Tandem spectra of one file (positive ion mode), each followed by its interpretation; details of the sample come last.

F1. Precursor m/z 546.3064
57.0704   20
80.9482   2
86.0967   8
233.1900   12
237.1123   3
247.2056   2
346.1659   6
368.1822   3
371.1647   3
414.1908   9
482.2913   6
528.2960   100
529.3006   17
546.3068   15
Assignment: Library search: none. No confident formula. Neutral losses: H2O to 528.2960. Fragments with one fitting formula: 86.0967 C5H12N+, 57.0704 C4H9+. Observed at 255 s.

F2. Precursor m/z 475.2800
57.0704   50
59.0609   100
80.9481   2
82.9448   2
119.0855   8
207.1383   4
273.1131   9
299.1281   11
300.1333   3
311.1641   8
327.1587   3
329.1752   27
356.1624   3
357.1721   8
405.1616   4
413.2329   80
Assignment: Tentative composition C26H39N2O6+. Another ion of the same compound would help confirm this. (p = 0.88). Observed at 254 s.

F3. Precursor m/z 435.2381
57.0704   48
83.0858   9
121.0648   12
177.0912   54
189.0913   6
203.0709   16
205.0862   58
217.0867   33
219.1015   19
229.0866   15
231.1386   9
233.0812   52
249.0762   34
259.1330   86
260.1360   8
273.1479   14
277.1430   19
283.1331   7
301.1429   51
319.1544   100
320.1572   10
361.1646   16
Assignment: Fragments: 319.1544 C18H23O5+, 259.1330 C16H19O3+, 205.0862 C12H13O3+, 177.0912 C11H13O2+. Tentative composition C24H35O7+. (p = 0.72). Observed at 248 s.

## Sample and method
Source given for the study: environmental samples
MS platform: Q Exactive
Preparation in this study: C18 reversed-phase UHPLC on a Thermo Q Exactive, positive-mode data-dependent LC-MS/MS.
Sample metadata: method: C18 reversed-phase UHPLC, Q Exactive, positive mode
Project: EMP 500 Metabolomics
Keywords: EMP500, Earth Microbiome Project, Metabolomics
